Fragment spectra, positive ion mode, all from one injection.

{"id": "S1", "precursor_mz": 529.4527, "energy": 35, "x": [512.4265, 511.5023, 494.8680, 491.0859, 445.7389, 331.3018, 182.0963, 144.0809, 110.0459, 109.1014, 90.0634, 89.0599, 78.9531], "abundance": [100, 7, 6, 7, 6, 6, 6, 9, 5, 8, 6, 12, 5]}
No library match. Formula candidates: C37H57N2+ 0.91. Assuming C37H57N2+: fragment formulas: 512.4265 C37H54N+, 182.0963 C13H12N+, 144.0809 C10H10N+, 109.1014 C8H13+. Precursor loses NH3 to 512.4265. Observed at 3.6 min.

{"id": "S2", "precursor_mz": 691.5388, "energy": 35, "x": [691.5344, 578.4535, 560.4422, 532.4492, 465.3701, 464.3864, 447.3593, 419.3647, 306.2793, 245.1865, 227.1759, 199.1808, 132.1021, 89.0597, 86.0965], "abundance": [9, 12, 7, 6, 8, 7, 36, 28, 7, 43, 11, 14, 5, 6, 100], "assignment": ["C39H71N4O6+ precursor", "C33H60N3O5+", "C33H58N3O4+", "", "C27H49N2O4+", "", "C27H47N2O3+", "C26H47N2O2+", "C20H36NO+", "C12H25N2O3+", "C12H23N2O2+", "C11H23N2O+", "C6H14NO2+", "", "C5H12N+"]}
Best ion formula, uncertain: C39H71N4O6+. (p = 0.76). Observed at 3.6 min.

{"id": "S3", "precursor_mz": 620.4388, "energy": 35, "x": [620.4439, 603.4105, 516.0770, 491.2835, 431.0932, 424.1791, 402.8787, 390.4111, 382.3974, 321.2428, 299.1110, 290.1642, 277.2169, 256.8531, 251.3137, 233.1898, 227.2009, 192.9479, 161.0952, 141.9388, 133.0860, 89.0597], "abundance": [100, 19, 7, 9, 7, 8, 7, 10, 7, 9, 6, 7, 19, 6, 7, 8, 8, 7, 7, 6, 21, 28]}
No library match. No formula scored well. Precursor loses NH3 to 603.4105. Small ions: 89.0597 C4H9O2+. Possible markers: 89.0597 (polyethylene glycol unit). Observed at 3.6 min.

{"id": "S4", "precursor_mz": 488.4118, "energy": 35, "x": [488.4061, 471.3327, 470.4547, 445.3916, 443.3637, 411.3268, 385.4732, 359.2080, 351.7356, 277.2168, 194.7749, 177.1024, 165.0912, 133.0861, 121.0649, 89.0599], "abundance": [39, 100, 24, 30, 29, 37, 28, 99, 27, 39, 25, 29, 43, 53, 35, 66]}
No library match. No formula scored well. Small ions: 121.0649 C8H9O+, 89.0599 C4H9O2+. Possible markers: 89.0599 (polyethylene glycol unit). The spectrum may be mixed. Observed at 3.7 min.

{"id": "S5", "precursor_mz": 580.5327, "energy": 35, "x": [562.5214, 406.4423, 392.4269, 283.1773, 282.2796, 280.2643, 277.0658, 241.1931, 177.1127, 176.0885, 176.0231, 134.0894, 133.0861, 125.0201, 119.0495, 97.1136, 97.1015, 90.0634, 89.0598, 87.0442, 85.1013, 81.0700], "abundance": [84, 99, 69, 16, 14, 39, 11, 13, 20, 10, 11, 16, 66, 11, 13, 12, 18, 13, 100, 26, 24, 21], "assignment": ["C36H68NO3+", "C28H56N+", "", "", "C18H36NO+", "C18H34NO+", "", "", "", "", "", "", "", "", "C8H7O+", "", "C7H13+", "", "", "C4H7O2+", "C6H13+", "C6H9+"]}
Best ion formula, uncertain: C36H70NO4+. (p = 0.60) The spectrum may be mixed. Observed at 3.6 min.

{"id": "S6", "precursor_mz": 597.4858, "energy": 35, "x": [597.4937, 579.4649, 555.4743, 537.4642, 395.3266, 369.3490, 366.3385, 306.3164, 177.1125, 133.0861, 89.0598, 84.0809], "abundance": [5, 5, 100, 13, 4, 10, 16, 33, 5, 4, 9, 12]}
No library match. No formula scored well. Precursor loses C2H2O to 555.4743. Small ions: 89.0598 C4H9O2+, 84.0809 C5H10N+. The spectrum may be mixed. Observed at 3.7 min.

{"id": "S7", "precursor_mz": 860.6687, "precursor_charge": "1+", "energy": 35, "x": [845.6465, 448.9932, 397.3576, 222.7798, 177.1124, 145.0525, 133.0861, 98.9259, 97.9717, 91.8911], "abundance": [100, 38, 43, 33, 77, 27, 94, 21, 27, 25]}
Best ion formula, uncertain: C44H94NO14+. This scan alone may not settle the call. Observed at 3.6 min.

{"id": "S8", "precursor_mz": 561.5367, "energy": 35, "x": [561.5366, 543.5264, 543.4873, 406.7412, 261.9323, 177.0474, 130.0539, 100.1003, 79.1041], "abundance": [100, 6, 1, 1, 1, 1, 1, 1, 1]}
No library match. Formula candidates: C36H69N2O2+ 0.92. The first would be C36H68N2O2 as [M+H]+. Precursor loses H2O to 543.5264. Observed at 3.7 min.

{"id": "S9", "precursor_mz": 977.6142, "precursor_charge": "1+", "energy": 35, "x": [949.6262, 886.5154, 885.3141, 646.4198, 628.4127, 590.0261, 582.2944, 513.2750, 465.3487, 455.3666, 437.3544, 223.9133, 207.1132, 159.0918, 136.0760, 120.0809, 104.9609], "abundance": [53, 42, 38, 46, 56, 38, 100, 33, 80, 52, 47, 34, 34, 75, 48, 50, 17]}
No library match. No formula scored well. Small ions: 159.0918 C10H11N2+, 136.0760 C8H10NO+, 120.0809 C8H10N+. Possible markers: 159.0918 (tryptophan immonium), 136.0760 (tyrosine immonium), 120.0809 (phenylalanine immonium). Observed at 3.6 min.

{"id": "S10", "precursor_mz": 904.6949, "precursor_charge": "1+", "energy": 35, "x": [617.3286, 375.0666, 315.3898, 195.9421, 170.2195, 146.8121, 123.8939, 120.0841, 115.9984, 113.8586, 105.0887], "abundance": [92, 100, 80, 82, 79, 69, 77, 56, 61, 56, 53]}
Best ion formula, uncertain: C46H98NO15+. This scan alone may not settle the call. Much of the strong signal is not assigned to this ion. Observed at 3.6 min.

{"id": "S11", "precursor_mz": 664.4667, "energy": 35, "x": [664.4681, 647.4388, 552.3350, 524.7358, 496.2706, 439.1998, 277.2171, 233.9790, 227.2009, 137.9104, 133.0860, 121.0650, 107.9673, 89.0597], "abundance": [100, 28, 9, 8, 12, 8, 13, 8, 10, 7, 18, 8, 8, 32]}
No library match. No formula scored well. Precursor loses NH3 to 647.4388. Small ions: 121.0650 C8H9O+, 89.0597 C4H9O2+. Possible markers: 89.0597 (polyethylene glycol unit). Observed at 3.7 min.

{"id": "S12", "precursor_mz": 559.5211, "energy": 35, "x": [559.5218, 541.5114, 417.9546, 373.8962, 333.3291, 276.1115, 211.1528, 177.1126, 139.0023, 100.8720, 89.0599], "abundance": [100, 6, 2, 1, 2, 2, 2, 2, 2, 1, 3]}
Best ion formula, uncertain: C36H67N2O2+. This scan alone may not settle the call. Observed at 3.7 min.

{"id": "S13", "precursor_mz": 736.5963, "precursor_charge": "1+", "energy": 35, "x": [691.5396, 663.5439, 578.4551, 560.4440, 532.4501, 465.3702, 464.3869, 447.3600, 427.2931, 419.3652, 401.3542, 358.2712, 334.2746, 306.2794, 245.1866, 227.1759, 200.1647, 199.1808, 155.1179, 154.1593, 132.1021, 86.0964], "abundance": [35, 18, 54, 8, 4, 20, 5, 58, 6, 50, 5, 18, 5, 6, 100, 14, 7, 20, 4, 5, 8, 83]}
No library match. No formula scored well. Small ions: 132.1021 C6H14NO2+, 86.0964 C5H12N+. Possible markers: 86.0964 (leucine or isoleucine immonium). Observed at 3.6 min.

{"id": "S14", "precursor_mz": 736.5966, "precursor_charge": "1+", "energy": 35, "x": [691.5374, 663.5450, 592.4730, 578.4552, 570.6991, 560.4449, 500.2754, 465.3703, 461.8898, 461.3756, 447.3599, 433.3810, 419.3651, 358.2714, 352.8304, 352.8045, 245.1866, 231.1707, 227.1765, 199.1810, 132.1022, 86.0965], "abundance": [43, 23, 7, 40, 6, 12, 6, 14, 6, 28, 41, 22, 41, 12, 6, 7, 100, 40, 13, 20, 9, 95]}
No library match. No formula scored well. Precursor loses C2H7N to 691.5374. Small ions: 132.1022 C6H14NO2+, 86.0965 C5H12N+. Possible markers: 86.0965 (leucine or isoleucine immonium). Observed at 3.7 min.

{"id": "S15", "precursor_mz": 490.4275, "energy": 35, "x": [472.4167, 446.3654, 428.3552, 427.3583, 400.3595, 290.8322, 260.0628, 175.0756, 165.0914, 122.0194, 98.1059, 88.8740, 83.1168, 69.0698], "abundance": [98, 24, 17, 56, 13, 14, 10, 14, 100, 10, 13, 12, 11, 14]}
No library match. No formula scored well. Precursor loses H2O to 472.4167. Small ions: 165.0914 C10H13O2+, 69.0698 C5H9+. Observed at 3.6 min.

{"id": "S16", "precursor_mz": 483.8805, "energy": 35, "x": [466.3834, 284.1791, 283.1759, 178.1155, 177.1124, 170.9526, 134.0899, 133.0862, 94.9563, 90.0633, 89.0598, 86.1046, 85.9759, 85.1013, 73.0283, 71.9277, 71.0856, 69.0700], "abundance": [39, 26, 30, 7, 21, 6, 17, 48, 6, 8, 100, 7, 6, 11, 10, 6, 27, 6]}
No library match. No formula scored well. Small ions: 89.0598 C4H9O2+, 85.1013 C6H13+, 73.0283 C3H5O2+, 71.0856 C5H11+, 69.0700 C5H9+. Possible markers: 89.0598 (polyethylene glycol unit). The spectrum may be mixed. Observed at 3.6 min.

{"id": "S17", "precursor_mz": 708.5653, "precursor_charge": "1+", "energy": 35, "x": [691.5432, 691.4749, 663.5490, 663.4607, 607.3947, 578.4588, 560.4462, 551.3298, 495.2715, 465.3739, 464.3897, 447.3633, 419.3684, 383.1447, 358.2743, 245.1883, 227.2021, 227.1776, 199.1825, 127.1240, 89.0601, 86.0971], "abundance": [20, 6, 12, 15, 7, 35, 7, 4, 13, 10, 6, 32, 32, 4, 12, 70, 6, 9, 12, 5, 5, 100], "assignment": ["", "", "", "", "", "", "", "", "", "", "", "", "", "", "C23H36NO2+", "C15H23N3+•", "", "", "", "C7H15N2+", "", "C5H12N+"]}
Best ion formula, uncertain: C39H74N5O6+. Another ion of the same compound would help confirm this. (p = 0.75). Observed at 3.6 min.

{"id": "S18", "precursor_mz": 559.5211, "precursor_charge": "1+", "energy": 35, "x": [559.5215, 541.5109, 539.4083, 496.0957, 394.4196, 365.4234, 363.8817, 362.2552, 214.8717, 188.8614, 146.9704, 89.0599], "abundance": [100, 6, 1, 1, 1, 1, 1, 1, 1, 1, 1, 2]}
Best ion formula, uncertain: C36H67N2O2+. This scan alone may not settle the call. Observed at 3.6 min.

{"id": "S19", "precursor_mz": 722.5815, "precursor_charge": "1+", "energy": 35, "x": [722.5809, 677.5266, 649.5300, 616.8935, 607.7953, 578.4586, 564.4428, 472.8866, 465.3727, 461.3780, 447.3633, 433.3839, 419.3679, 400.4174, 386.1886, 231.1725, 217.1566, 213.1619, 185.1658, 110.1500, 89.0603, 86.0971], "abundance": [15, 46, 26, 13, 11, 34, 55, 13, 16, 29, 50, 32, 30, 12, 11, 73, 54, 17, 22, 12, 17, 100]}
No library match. No formula scored well. Small ions: 89.0603 C4H9O2+, 86.0971 C5H12N+. Possible markers: 89.0603 (polyethylene glycol unit), 86.0971 (leucine or isoleucine immonium). Observed at 3.6 min.

{"id": "S20", "precursor_mz": 682.5503, "energy": 35, "x": [675.6492, 665.5242, 552.4396, 453.3718, 435.3591, 407.3653, 385.3696, 344.2563, 265.3016, 231.1709, 221.1385, 213.1604, 185.1650, 177.1125, 134.0895, 133.0862, 131.0704, 117.0909, 89.0598, 87.0441, 86.0965, 85.1013], "abundance": [6, 13, 20, 10, 27, 31, 5, 7, 6, 36, 8, 6, 5, 20, 6, 48, 7, 12, 100, 19, 60, 12], "assignment": ["", "C37H69N4O6+", "", "", "C26H47N2O3+", "", "", "", "", "C11H23N2O3+", "", "C11H21N2O2+", "C10H21N2O+", "", "", "", "C6H11O3+", "C6H13O2+", "", "C4H7O2+", "C5H12N+", "C6H13+"]}
Best ion formula, uncertain: C37H72N5O6+. (p = 0.57) The spectrum may be mixed. Observed at 3.6 min.

{"id": "S21", "precursor_mz": 665.5242, "energy": 35, "x": [552.4397, 497.2733, 453.3716, 435.3596, 407.3646, 294.2817, 234.1581, 231.1712, 213.1599, 185.1654, 177.1125, 133.0864, 96.9083, 89.0599, 86.0965], "abundance": [14, 16, 23, 29, 31, 14, 11, 44, 12, 14, 12, 19, 10, 41, 100], "assignment": ["", "", "", "C26H47N2O3+", "C25H47N2O2+", "", "", "C11H23N2O3+", "C11H21N2O2+", "C10H21N2O+", "", "", "", "", "C5H12N+"]}
Best ion formula, uncertain: C37H69N4O6+. (p = 0.57). Observed at 3.6 min.

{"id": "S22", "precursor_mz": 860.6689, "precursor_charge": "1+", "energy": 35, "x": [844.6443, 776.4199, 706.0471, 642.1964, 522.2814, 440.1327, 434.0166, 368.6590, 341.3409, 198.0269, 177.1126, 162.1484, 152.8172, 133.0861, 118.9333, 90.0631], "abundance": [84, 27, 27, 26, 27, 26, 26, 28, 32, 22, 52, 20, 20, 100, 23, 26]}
Best ion formula, uncertain: C44H94NO14+. This scan alone may not settle the call. Observed at 3.6 min.

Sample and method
Species: Homo sapiens
Acquired on: Obitrap ID-X Tribrid
Sample metadata: decomposition stage: Skeletonised; method: reversed-phase C18, positive ESI, lipidomics; clinical group: deceased body donor; material: tibial bone; time: 219 days post-mortem
Study: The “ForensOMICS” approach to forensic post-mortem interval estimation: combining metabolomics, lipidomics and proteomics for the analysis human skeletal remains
